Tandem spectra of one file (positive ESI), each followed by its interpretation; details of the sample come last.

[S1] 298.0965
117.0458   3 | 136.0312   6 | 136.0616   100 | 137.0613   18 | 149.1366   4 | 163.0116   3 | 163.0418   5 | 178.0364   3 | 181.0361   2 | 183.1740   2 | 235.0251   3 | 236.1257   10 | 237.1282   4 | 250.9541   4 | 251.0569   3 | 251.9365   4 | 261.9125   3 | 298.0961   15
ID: Tentatively 5'-methylthioadenosine, CSCC1OC(n2cnc3c(N)ncnc32)C(O)C1O (C11H15N5O3S, [M+H]+). Likely class: 5'-deoxyribonucleosides. Observed at 1.0 min.
Fragment ions: m/z 298.0961 C11H16N5O3S+ precursor; m/z 163.0418 C6H11O3S+; m/z 136.0616 C5H6N5+
Ranked candidates for C11H15N5O3S [M+H]+: 5'-methylthioadenosine, CSCC1OC(n2cnc3c(N)ncnc32)C(O)C1O, p=56%; CSC1C(O)C(CO)OC1n1cnc2c(N)ncnc21, p=11%; CC1(n2cnc3c(N)ncnc32)OC(CO)C(O)C1S, p=5%; not listed, p=28%

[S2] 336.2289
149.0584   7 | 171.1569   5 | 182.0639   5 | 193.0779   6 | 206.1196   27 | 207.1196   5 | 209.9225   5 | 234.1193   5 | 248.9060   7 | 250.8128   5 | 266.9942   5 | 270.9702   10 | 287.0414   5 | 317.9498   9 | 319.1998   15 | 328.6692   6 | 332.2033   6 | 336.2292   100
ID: Tentative composition C18H30N3O3+. A better scan would help confirm this. Observed at 2.0 min.

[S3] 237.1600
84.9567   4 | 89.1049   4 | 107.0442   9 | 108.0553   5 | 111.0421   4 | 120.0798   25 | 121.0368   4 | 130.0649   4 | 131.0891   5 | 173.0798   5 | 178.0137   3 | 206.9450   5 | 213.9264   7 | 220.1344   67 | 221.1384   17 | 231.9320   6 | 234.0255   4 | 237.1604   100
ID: Tentative composition C13H21N2O2+. Observed at 0.6 min.

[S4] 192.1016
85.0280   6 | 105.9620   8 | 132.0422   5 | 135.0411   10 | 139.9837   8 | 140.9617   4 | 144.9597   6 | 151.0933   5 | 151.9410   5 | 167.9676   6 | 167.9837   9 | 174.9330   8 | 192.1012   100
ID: Tentative composition C11H14NO2+. A better scan would help confirm this. Observed at 2.1 min.

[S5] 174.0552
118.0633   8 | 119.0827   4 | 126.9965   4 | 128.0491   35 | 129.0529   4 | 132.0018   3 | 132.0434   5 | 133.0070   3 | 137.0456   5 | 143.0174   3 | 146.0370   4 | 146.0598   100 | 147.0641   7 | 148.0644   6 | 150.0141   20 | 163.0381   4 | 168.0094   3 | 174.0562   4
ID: Composition C10H8NO2+; not identified further. A better scan would help confirm this. Observed at 2.2 min.
Fragment ions: m/z 174.0562 C10H8NO2+ precursor; m/z 146.0598 C9H8NO+ loss of CO; m/z 132.0434 C8H6NO+ loss of C2H2O; m/z 128.0491 C9H6N+ loss of CH2O2
Ranked candidates: (2-oxo-2,3-dihydro-1H-indol-3-yl)acetic acid, O=C(O)CC1C(O)=Nc2ccccc21 as [M+H-H2O]+, p=23%; N-Phenylmaleimide, O=C1C=CC(=O)N1c1ccccc1 as [M+H]+, p=4%; not listed, p=73%

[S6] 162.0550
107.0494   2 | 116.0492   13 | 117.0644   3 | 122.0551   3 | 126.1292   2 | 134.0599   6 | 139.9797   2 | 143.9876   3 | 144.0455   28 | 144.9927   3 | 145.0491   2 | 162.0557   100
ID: Composition C9H8NO2+; not identified further. A better scan would help confirm this. Observed at 1.5 min.

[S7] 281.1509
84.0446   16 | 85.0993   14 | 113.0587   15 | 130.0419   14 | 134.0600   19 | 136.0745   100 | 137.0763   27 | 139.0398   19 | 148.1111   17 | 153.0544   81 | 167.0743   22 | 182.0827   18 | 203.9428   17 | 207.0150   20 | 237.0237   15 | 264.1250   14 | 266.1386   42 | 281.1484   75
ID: Tentative composition C14H21N2O4+. A better scan would help confirm this. Observed at 0.7 min.

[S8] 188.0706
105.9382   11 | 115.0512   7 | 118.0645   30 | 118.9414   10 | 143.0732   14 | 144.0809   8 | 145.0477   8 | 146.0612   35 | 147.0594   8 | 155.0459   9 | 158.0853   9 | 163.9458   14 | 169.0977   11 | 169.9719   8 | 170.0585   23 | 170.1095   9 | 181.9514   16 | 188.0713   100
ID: Composition C11H10NO2+; not identified further. Observed at 0.9 min.

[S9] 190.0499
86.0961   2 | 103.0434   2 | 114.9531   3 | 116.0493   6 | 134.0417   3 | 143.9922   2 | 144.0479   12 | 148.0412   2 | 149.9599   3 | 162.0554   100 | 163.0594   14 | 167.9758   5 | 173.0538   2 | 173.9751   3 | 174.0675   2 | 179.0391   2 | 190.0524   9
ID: C10H8NO3+; most likely C10H7NO3 as [M+H]+. No structure assigned. A better scan would help confirm this. Observed at 1.5 min.
Fragment ions: m/z 162.0554 C9H8NO2+ loss of CO; m/z 116.0493 C8H6N+ loss of C2H2O3
Ranked candidates for C10H7NO3 [M+H]+: Kynurenic acid, O=C(O)c1cc(=O)c2ccccc2[nH]1, p=25%; 8-hydroxy-2-quinolinecarboxylic acid, O=C(O)c1ccc2cccc(O)c2n1, p=7%; not listed, p=68%

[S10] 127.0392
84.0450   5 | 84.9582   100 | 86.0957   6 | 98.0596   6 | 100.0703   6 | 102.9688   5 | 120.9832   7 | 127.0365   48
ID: Tentative composition C6H7O3+. Much of the strong signal is not assigned to this ion. Observed at 0.8 min.

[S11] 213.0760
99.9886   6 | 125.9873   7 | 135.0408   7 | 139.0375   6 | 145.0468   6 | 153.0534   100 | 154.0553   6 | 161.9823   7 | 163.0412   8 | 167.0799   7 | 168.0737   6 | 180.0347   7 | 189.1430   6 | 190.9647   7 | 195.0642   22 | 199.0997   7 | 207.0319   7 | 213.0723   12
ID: C10H13O5+; most likely C10H12O5 as [M+H]+. No structure assigned. Observed at 1.9 min.
Fragment ions: m/z 195.0642 C10H11O4+ loss of H2O; m/z 153.0534 C8H9O3+ loss of C2H4O2
Ranked candidates for C10H12O5 [M+H]+: 2-(2-carboxyethyl)-4,5-dimethylfuran-3-carboxylic acid, Cc1oc(CCC(=O)O)c(C(=O)O)c1C, p=32%; 3-(2,4-dihydroxy-5-methoxyphenyl)propanoic acid, COc1cc(CCC(=O)O)c(O)cc1O, p=5%; not listed, p=63%

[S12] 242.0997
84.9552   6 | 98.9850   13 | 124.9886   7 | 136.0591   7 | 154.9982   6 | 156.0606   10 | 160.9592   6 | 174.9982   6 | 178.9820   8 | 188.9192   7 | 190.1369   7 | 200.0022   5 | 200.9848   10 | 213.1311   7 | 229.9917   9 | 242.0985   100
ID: Composition C9H17NNaO5+; not identified further. This ion alone may not settle the call. Observed at 0.6 min.

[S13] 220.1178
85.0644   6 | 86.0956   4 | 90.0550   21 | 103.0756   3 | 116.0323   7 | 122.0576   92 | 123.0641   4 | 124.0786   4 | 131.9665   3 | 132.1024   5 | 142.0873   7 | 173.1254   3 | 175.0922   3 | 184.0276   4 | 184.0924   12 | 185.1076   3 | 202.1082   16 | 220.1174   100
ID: Tentatively pantothenic acid, CC(C)(CO)C(O)C(=O)NCCC(=O)O (C9H17NO5, [M+H]+). A better scan would help confirm this. Observed at 0.6 min.
Fragment ions: m/z 220.1174 C9H18NO5+ precursor; m/z 132.1024 C6H14NO2+ loss of C3H4O3; m/z 90.0550 C3H8NO2+; m/z 86.0956 C5H12N+; m/z 85.0644 C5H9O+
Ranked candidates for C9H17NO5 [M+H]+: pantothenic acid, CC(C)(CO)C(O)C(=O)NCCC(=O)O, p=54%; not listed, p=46%

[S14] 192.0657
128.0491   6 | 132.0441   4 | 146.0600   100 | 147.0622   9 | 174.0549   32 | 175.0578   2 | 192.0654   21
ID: Likely (2-oxo-2,3-dihydro-1H-indol-3-yl)acetic acid, O=C(O)CC1C(O)=Nc2ccccc21 (C10H9NO3, [M+H]+). Observed at 2.2 min.
Fragment ions: m/z 192.0654 C10H10NO3+ precursor; m/z 174.0549 C10H8NO2+ loss of H2O; m/z 146.0600 C9H8NO+ loss of CH2O2; m/z 128.0491 C9H6N+ loss of CH2O2 + H2O
Ranked candidates for C10H9NO3 [M+H]+: (2-oxo-2,3-dihydro-1H-indol-3-yl)acetic acid, O=C(O)CC1C(O)=Nc2ccccc21, p=78%; 4-hydroxy-1,2-dihydroquinoline-2-carboxylic acid, O=C(O)C1C=C(O)c2ccccc2N1, p=3%; not listed, p=19%

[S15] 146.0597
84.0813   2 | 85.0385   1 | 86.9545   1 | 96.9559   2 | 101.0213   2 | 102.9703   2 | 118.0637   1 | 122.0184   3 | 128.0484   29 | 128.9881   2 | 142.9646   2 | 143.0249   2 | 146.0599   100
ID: Composition C9H8NO+; not identified further. A better scan would help confirm this. Observed at 2.1 min.
Fragment ions: m/z 146.0599 C9H8NO+ precursor; m/z 128.0484 C9H6N+ loss of H2O

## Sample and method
Source: Homo sapiens
Acquired on: impact
Time: day 12
Clinical group: healthy
Method: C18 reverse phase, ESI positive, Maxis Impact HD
Extract: ethanol-water (9:1)
Material: feces
Dataset: Malawi Legume Study
Keywords: Stool, metabolomics
